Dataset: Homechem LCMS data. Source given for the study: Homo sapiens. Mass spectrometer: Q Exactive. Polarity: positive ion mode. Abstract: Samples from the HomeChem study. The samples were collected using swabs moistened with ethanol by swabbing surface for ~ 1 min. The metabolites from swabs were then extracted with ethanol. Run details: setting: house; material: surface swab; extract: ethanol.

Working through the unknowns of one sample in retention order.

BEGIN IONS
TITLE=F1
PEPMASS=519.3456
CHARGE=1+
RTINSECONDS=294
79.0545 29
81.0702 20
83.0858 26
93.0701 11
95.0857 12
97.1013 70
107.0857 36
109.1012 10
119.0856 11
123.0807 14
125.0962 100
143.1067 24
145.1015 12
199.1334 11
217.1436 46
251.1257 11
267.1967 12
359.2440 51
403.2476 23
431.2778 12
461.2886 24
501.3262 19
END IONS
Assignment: Low-mass fragments fit 143.1067 C8H15O2+, 107.0857 C8H11+, 97.1013 C7H13+, 83.0858 C6H11+, 79.0545 C6H7+. Candidate ion formulas, none certain: C27H52O7P+ (79% of fragment height).

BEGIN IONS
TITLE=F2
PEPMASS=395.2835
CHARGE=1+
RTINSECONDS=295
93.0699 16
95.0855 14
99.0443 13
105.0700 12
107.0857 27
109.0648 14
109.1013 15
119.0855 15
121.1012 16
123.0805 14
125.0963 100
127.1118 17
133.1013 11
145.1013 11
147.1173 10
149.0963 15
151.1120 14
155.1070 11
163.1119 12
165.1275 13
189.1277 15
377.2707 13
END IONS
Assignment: Low-mass fragments fit 149.0963 C10H13O+, 127.1118 C8H15O+, 109.1013 C8H13+, 107.0857 C8H11+, 93.0699 C7H9+. Candidate ion formulas, none certain: C20H43O5S+ (96% of fragment height).

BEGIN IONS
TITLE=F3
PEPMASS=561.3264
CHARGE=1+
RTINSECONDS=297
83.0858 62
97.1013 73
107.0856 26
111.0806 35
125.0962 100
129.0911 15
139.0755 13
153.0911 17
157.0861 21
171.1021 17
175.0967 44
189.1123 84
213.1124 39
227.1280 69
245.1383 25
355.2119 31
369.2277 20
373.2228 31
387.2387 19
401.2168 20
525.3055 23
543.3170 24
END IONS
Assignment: Neutral losses: H2O to 543.3170, 2 H2O to 525.3055. Peaks explained: 227.1280 C12H19O4+, 189.1123 C9H17O4+, 97.1013 C7H13+. Ion formula probably C28H49O11+.

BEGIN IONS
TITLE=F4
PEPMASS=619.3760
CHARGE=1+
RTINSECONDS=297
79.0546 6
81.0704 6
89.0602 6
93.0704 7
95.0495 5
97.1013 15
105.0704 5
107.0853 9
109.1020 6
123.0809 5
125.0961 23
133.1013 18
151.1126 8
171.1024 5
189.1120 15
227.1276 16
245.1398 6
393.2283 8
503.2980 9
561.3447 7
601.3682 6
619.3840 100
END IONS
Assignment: Low-mass fragments fit 133.1013 C10H13+, 107.0853 C8H11+, 97.1013 C7H13+, 93.0704 C7H9+, 81.0704 C6H9+.

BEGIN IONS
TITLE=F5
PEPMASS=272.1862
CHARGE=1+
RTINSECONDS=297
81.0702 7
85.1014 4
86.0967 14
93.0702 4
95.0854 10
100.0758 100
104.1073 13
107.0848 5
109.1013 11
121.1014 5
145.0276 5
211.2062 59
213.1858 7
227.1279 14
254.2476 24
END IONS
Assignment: Neutral losses: C2H7N to 227.1279. Fragments: 227.1279 C12H19O4+, 100.0758 C5H10NO+, 86.0967 C5H12N+. Ion formula probably C14H26NO4+.

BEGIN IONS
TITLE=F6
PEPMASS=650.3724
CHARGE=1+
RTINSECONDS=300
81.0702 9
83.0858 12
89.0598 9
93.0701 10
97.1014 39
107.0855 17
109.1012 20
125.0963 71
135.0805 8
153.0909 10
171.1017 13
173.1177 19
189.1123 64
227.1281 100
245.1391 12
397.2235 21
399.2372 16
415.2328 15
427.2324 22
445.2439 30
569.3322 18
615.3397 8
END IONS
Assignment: Peaks explained: 445.2439 C22H37O9+, 427.2324 C22H35O8+, 397.2235 C21H33O7+, 227.1281 C12H19O4+, 189.1123 C9H17O4+, 97.1014 C7H13+. Ion formula probably C31H56NO13+.

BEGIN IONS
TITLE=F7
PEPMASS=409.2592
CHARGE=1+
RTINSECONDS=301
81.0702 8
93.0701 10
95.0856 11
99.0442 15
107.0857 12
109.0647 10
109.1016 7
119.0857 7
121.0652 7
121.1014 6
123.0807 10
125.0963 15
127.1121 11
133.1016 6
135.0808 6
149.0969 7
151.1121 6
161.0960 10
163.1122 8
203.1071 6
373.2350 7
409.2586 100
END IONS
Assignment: Ion formula C23H37O6+; adduct and structure open. A better scan would help confirm this.

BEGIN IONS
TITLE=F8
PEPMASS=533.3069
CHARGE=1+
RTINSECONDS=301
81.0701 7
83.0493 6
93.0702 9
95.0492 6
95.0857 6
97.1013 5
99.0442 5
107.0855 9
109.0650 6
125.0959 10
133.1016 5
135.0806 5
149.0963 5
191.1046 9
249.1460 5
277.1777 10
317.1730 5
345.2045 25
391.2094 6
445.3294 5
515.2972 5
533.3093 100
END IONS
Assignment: Neutral losses: H2O to 515.2972. Ion formula probably C28H46NaO8+. Another ion of the same compound would help confirm this.

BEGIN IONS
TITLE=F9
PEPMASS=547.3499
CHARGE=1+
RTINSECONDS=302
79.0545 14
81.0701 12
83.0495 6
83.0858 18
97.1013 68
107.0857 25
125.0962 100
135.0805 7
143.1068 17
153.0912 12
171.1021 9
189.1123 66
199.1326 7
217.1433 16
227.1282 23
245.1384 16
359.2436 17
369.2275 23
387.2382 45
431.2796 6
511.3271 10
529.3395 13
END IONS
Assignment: Neutral losses: H2O to 529.3395. Peaks explained: 387.2382 C20H35O7+, 189.1123 C9H17O4+, 97.1013 C7H13+. C28H51O10+; most likely C28H50O10 as [M+H]+. No structure assigned.

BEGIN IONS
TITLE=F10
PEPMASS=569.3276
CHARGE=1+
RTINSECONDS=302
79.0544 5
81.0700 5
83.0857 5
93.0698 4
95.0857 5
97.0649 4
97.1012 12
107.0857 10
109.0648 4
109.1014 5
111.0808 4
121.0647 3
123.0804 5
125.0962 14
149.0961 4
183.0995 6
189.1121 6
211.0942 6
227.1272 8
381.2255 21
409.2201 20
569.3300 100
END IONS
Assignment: Low-mass fragments fit 107.0857 C8H11+, 97.1012 C7H13+, 95.0857 C7H11+, 83.0857 C6H11+, 81.0700 C6H9+.

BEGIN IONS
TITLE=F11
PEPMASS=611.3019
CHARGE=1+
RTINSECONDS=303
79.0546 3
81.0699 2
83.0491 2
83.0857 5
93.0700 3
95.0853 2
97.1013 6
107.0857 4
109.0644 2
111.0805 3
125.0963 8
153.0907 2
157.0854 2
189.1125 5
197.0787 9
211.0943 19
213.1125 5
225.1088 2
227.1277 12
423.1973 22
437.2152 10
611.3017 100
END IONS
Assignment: Assigned ions: 437.2152 C21H34NaO8+, 227.1277 C12H19O4+, 213.1125 C11H17O4+, 211.0943 C9H16NaO4+, 197.0787 C8H14NaO4+, 97.1013 C7H13+. Ion formula probably C29H48NaO12+.

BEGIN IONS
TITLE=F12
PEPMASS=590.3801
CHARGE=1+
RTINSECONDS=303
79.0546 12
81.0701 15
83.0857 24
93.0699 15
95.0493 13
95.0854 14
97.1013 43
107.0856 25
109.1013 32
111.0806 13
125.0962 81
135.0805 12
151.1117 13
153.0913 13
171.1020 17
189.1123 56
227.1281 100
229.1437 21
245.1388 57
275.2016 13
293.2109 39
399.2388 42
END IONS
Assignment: Low-mass fragments fit 171.1020 C9H15O3+, 109.1013 C8H13+, 107.0856 C8H11+, 97.1013 C7H13+, 83.0857 C6H11+.

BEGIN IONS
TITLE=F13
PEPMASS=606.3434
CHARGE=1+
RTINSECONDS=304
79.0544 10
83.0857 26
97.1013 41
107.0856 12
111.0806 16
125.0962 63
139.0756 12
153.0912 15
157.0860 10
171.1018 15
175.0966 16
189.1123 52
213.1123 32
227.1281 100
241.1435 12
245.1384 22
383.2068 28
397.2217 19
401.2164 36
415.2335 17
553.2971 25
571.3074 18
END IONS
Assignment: Neutral losses: H2O + NH3 to 571.3074. Candidate ion formulas, none certain: C36H48NO7+ (90% of fragment height). If C36H48NO7+: peaks explained: 383.2068 C20H31O7+, 227.1281 C12H19O4+, 213.1123 C11H17O4+, 189.1123 C9H17O4+, 97.1013 C7H13+, 83.0857 C6H11+.

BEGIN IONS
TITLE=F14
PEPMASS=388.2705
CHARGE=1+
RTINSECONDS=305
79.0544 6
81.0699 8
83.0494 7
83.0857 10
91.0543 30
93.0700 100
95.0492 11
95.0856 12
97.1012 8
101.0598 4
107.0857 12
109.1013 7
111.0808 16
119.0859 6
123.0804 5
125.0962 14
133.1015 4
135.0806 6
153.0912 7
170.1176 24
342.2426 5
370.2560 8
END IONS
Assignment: Ion formula probably C20H38NO6+. A better scan would help confirm this.

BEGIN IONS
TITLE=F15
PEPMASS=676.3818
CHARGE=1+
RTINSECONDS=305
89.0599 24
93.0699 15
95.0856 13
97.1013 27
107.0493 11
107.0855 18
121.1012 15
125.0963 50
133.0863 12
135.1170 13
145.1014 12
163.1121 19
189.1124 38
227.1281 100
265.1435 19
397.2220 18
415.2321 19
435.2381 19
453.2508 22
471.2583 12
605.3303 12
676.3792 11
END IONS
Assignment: Low-mass fragments fit 163.1121 C11H15O+, 107.0855 C8H11+, 97.1013 C7H13+, 93.0699 C7H9+, 89.0599 C4H9O2+. Commonly read as 89.0599 (polyethylene glycol unit), though other structures fit. Candidate ion formulas, none certain: C35H54N3O10+ (100% of fragment height).

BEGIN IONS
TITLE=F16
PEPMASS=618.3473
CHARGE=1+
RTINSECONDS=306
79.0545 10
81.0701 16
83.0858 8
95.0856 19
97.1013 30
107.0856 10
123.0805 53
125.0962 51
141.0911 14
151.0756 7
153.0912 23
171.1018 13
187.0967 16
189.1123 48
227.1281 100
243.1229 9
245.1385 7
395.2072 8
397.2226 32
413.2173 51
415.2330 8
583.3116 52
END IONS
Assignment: Low-mass fragments fit 171.1018 C9H15O3+, 141.0911 C8H13O2+, 97.1013 C7H13+, 95.0856 C7H11+, 81.0701 C6H9+. Candidate ion formulas, none certain: C30H52NO12+ (100% of fragment height).

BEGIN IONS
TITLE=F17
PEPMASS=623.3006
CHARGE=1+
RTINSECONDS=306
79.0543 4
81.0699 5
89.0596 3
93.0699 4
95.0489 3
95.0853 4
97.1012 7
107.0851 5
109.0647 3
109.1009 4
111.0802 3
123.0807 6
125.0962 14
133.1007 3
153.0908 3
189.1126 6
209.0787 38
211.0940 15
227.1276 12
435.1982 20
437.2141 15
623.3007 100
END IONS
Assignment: Low-mass fragments fit 107.0851 C8H11+, 97.1012 C7H13+, 95.0853 C7H11+, 81.0699 C6H9+, 79.0543 C6H7+.

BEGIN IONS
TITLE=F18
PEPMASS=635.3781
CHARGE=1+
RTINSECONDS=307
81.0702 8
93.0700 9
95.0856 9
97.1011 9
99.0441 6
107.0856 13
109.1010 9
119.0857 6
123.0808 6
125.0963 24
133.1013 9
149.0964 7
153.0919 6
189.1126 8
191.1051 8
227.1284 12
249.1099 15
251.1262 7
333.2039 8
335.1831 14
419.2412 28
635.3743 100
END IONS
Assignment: Ion formula probably C30H60KO11+. Another ion of the same compound would help confirm this.

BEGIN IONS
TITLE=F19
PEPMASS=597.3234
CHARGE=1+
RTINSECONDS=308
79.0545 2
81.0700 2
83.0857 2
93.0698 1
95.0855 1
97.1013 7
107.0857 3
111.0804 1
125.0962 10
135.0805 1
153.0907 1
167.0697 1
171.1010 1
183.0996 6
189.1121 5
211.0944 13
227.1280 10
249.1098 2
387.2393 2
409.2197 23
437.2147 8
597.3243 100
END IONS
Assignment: Main product ions: 437.2147 C21H34NaO8+, 409.2197 C20H34NaO7+, 227.1280 C12H19O4+, 211.0944 C9H16NaO4+, 183.0996 C8H16NaO3+, 97.1013 C7H13+. Ion formula probably C29H50NaO11+.

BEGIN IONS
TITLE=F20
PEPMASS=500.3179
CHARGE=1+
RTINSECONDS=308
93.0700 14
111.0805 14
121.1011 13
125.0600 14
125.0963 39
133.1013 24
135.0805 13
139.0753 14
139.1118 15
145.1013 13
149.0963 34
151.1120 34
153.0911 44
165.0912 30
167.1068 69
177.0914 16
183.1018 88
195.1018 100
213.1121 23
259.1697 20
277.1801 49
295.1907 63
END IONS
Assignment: Low-mass fragments fit 151.1120 C10H15O+, 149.0963 C10H13O+, 139.1118 C9H15O+, 133.1013 C10H13+, 125.0600 C7H9O2+.

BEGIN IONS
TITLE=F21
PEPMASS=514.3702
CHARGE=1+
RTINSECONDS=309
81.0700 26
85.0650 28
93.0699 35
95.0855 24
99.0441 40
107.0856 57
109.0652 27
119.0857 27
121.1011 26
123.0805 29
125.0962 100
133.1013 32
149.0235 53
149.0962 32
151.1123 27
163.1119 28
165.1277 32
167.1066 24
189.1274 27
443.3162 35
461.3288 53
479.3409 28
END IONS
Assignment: Low-mass fragments fit 149.0962 C10H13O+, 133.1013 C10H13+, 107.0856 C8H11+, 99.0441 C5H7O2+, 93.0699 C7H9+. Candidate ion formulas, none certain: C35H48NO2+ (85% of fragment height).

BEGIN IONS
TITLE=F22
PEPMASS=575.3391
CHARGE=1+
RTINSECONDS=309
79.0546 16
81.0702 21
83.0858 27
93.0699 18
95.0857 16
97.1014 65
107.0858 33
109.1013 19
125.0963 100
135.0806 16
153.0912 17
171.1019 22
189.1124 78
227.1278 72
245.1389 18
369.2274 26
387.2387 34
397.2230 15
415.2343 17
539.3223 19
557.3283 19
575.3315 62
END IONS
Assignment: Neutral losses: H2O to 557.3283. Candidate ion formulas, none certain: C36H47O6+ (87% of fragment height). If C36H47O6+: assigned ions: 227.1278 C12H19O4+, 189.1124 C9H17O4+, 107.0858 C8H11+, 97.1014 C7H13+.
